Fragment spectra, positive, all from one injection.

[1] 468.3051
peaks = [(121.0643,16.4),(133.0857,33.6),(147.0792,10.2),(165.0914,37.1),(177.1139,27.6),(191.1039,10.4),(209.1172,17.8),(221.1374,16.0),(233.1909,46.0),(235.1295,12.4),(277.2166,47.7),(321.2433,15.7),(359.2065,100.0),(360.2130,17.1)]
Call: Unknown. RT = 330 s

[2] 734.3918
peaks = [(361.2331,6.5,"C17H33N2O6+"),(549.2861,18.7,"C34H37N4O3+ (C9H15NO3 lost)"),(550.2912,6.5),(567.3021,5.2,"C39H39N2O2+ (C4H13N3O4 lost)"),(734.3911,100.0,"C43H52N5O6+ precursor")]
Call: Best ion formula, uncertain: C43H52N5O6+. RT = 336 s

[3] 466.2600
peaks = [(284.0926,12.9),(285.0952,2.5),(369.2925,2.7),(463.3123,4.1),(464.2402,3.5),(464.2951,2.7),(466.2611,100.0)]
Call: Best ion formula, uncertain: C28H36NO5+. RT = 419 s

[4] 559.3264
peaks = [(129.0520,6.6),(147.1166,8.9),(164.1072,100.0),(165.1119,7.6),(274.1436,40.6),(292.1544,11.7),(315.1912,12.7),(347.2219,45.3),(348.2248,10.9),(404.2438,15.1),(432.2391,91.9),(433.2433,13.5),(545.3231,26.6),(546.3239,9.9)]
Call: By mass alone: 147.1166 C11H15+. RT = 318 s

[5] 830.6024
peaks = [(165.1141,69.3,"C10H15NO+•"),(341.2709,100.0,"C23H35NO+•"),(430.9184,47.1),(687.4434,47.9),(830.5909,96.4,"C45H84NO12+ precursor")]
Call: Best ion formula, uncertain: C45H84NO12+. This scan alone may not settle the call. RT = 703 s

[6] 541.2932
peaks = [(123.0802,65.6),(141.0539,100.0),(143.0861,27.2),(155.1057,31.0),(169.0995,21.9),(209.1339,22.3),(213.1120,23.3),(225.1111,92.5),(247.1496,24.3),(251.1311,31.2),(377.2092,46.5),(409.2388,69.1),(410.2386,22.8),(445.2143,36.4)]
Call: By mass alone: 143.0861 C11H11+. RT = 362 s

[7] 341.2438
peaks = [(100.1125,10.5,"C6H14N+"),(114.0909,78.9,"C6H12NO+"),(115.0947,8.9),(121.0660,7.0),(142.0863,31.8,"C7H12NO2+ (C11H21NO2 lost)"),(156.1025,7.5,"C8H14NO2+ (C10H19NO2 lost)"),(163.0713,7.0,"C5H11N2O4+ (C13H22 lost)"),(186.1484,46.9,"C10H20NO2+ (C8H13NO2 lost)"),(188.0526,13.5),(205.0801,6.8),(214.1438,100.0,"C11H20NO3+ (C7H13NO lost)"),(242.1430,8.3),(332.1812,15.5),(341.2425,57.8,"C18H33N2O4+ precursor")]
Call: Best ion formula, uncertain: C18H33N2O4+. RT = 352 s

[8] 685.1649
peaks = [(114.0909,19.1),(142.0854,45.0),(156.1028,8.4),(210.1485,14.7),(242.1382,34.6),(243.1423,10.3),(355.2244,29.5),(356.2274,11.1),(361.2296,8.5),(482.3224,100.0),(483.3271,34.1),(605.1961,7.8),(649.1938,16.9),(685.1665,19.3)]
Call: Best ion formula, uncertain: C28H40Cl2N4NaO6S2+. This ion alone may not settle the call. RT = 347 s

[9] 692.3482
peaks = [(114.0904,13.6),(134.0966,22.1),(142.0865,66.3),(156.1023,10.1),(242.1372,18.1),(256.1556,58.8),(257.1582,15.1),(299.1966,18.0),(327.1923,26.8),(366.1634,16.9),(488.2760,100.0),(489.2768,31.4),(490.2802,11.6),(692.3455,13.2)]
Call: By mass alone: 156.1023 C8H14NO2+, 142.0865 C7H12NO2+, 134.0966 C9H12N+. RT = 315 s

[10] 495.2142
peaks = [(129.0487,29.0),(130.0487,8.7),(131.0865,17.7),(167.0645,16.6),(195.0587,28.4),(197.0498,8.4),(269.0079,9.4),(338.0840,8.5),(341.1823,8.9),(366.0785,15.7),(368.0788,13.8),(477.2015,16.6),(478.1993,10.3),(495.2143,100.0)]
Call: Mass differences fit H2O to 477.2015. By mass alone: 131.0865 C10H11+. RT = 320 s

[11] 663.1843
peaks = [(115.0297,12.2),(116.0152,8.7),(121.1004,23.1,"C9H13+"),(140.0511,17.2),(184.0440,31.1),(197.0739,32.4),(201.0697,10.3),(214.0876,7.9,"C7H18Cl2N3+"),(215.0861,18.1),(243.0800,9.9),(425.1329,9.9),(443.1444,12.2),(627.2081,8.5,"C28H40ClN4O6S2+ (HCl lost)"),(663.1826,100.0,"C28H41Cl2N4O6S2+ precursor")]
Call: C28H41Cl2N4O6S2+; most likely C28H40Cl2N4O6S2 as [M+H]+. No structure assigned. Class: Peptidomimetics. RT = 347 s.
Possible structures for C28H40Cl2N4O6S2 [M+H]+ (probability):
CC(C)C1OC(=O)C(C)(C)C(CCCC(C)(Cl)Cl)OC(=O)c2csc(n2)C(C(C)C)NC(=O)CNC(=O)C2CSC1=N2 (in silico): 0.11
something else: 0.89

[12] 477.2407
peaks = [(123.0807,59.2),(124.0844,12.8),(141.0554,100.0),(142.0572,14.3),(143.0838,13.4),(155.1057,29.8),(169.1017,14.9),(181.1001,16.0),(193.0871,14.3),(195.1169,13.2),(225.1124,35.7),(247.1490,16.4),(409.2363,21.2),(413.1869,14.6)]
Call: By mass alone: 169.1017 C13H13+, 141.0554 C7H9O3+, 123.0807 C8H11O+. RT = 362 s

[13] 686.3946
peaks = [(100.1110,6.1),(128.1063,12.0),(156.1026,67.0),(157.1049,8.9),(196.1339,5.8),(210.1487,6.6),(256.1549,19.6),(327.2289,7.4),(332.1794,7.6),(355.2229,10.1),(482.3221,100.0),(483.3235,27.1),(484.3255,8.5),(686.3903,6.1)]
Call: By mass alone: 156.1026 C8H14NO2+, 100.1110 C6H14N+. RT = 329 s

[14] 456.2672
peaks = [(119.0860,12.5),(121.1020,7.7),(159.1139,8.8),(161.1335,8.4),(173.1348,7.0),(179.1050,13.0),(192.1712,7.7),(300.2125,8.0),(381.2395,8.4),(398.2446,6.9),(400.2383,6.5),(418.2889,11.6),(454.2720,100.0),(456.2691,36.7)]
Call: By mass alone: 161.1335 C12H17+, 121.1020 C9H13+, 119.0860 C9H11+. RT = 355 s

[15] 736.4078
peaks = [(182.1569,5.0),(206.1487,8.7,"C8H20N3O3+"),(210.1488,8.6,"C12H20NO2+"),(563.3007,13.1,"C35H39N4O3+ (C8H15NO3 lost)"),(564.3045,7.3,"C32H42N3O6+ (C11H12N2 lost)"),(581.3064,6.5),(651.4049,6.4,"C41H53N3O4+•"),(736.4089,100.0,"C43H54N5O6+ precursor")]
Call: Best ion formula, uncertain: C43H54N5O6+. This scan alone may not settle the call. RT = 388 s.
Possible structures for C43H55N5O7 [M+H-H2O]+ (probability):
Vindesine, CCC1(O)CC2CN(CCc3c([nH]c4ccccc34)C(C(=O)OC)(c3cc4c(cc3OC)N(C)C3C(O)(C(N)=O)C(O)C5(CC)C=CCN6CCC43C65)C2)C1: 0.24
something else: 0.76

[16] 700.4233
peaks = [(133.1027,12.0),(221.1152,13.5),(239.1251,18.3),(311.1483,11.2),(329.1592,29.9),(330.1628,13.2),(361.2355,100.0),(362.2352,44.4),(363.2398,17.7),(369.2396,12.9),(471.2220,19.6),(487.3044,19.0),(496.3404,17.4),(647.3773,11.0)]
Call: No confident match or formula. RT = 344 s

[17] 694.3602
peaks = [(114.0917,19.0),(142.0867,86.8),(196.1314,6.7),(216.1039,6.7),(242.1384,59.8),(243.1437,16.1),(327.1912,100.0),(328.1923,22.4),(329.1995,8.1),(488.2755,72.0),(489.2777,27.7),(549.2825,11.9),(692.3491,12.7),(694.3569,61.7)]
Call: By mass alone: 142.0867 C7H12NO2+, 114.0917 C6H12NO+. RT = 299 s

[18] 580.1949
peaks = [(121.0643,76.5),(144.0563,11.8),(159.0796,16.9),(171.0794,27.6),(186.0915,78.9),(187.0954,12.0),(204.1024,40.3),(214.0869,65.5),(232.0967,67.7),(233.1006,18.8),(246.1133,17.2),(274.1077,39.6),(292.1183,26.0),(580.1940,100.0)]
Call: Not annotated. RT = 348 s

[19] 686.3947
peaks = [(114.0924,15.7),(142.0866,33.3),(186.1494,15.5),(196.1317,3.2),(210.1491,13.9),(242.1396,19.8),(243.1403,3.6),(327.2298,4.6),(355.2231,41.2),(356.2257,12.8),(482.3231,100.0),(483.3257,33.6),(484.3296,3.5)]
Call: By mass alone: 142.0866 C7H12NO2+, 114.0924 C6H12NO+. RT = 298 s

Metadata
Source: Cyanobacteria
Mass spectrometer: maXis
Dataset: Cyanobacteria Plate 32 33 34
Tags: cyanobacterial extracts
